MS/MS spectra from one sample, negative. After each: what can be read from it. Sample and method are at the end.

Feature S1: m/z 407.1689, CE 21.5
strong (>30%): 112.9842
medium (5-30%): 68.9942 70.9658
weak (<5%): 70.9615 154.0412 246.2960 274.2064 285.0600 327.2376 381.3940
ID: Ion formula C19H26F3O6-; adduct and structure open. This ion alone may not settle the call. It comes off at 35.8 min.

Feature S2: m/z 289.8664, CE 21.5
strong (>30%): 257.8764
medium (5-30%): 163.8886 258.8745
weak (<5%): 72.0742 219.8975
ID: Likely inorganic or metal-containing ion. This scan alone may not settle the call. Estimated probability 0.78. It comes off at 35.8 min.

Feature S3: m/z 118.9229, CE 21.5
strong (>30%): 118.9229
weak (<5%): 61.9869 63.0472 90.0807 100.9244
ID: Likely inorganic or metal-containing ion. This scan alone may not settle the call. Estimated probability 0.78. The spectrum may be mixed. It comes off at 35.8 min.

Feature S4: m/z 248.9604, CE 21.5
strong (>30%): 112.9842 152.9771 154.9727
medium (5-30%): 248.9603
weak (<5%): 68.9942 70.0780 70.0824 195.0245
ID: Likely inorganic or metal-containing ion. Estimated probability 0.80. It comes off at 35.8 min.

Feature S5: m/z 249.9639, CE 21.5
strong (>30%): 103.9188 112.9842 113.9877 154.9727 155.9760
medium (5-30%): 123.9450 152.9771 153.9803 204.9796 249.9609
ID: Likely inorganic or metal-containing ion. Estimated probability 0.80. The spectrum may be mixed. It comes off at 35.9 min.

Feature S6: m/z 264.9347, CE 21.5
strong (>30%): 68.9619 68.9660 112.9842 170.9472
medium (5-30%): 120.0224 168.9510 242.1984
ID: Likely inorganic or metal-containing ion. Estimated probability 0.80. It comes off at 35.9 min.

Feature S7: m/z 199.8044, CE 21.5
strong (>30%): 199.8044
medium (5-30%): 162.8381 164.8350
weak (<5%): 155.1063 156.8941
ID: Likely inorganic or metal-containing ion. This scan alone may not settle the call. Estimated probability 0.78. It comes off at 35.9 min.

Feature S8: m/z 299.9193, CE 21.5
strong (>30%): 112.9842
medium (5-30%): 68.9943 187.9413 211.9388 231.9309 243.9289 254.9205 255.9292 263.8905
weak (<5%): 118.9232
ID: Likely inorganic or metal-containing ion. Estimated probability 0.80. It comes off at 35.9 min.

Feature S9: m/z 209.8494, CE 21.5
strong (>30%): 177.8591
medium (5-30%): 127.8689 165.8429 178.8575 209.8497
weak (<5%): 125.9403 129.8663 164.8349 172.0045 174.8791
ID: Likely inorganic or metal-containing ion. Estimated probability 0.80. It comes off at 35.9 min.

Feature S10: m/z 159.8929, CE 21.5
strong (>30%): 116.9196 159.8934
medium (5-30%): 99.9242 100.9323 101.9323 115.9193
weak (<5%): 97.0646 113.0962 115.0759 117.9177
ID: Likely inorganic or metal-containing ion. Estimated probability 0.80. The spectrum may be mixed. It comes off at 35.9 min.

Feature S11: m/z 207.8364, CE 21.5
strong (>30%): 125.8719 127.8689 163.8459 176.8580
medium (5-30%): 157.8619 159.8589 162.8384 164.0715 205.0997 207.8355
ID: Likely inorganic or metal-containing ion. Estimated probability 0.80. The spectrum may be mixed. It comes off at 35.9 min.

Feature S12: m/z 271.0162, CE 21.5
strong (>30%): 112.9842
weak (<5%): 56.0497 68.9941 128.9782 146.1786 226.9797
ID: Likely inorganic or metal-containing ion. Estimated probability 0.80. It comes off at 35.9 min.

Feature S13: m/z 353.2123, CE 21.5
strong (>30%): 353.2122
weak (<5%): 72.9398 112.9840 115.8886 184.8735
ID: Ion formula C23H29O3-; adduct and structure open. This scan alone may not settle the call. It comes off at 35.9 min.

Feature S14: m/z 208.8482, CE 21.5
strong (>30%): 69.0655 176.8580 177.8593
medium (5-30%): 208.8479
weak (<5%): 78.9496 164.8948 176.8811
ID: Likely inorganic or metal-containing ion. Estimated probability 0.80. It comes off at 35.9 min.

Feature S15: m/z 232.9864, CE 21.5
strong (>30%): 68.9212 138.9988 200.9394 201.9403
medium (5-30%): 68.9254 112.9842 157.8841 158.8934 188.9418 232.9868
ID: Likely inorganic or metal-containing ion. Estimated probability 0.80. The spectrum may be mixed. It comes off at 35.9 min.

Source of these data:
Sample origin: Solanum lycopersicum
Mass spectrometer: Thermo Q Exactive Plus Orbitrap
Study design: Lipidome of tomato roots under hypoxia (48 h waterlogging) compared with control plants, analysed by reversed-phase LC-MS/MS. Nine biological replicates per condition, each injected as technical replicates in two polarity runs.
Strain: Moneymaker
Material: roots
Extract: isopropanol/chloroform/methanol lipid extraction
Method: C30 reversed phase, negative mode
Treatment: hypoxia (48 h waterlogging)
Study: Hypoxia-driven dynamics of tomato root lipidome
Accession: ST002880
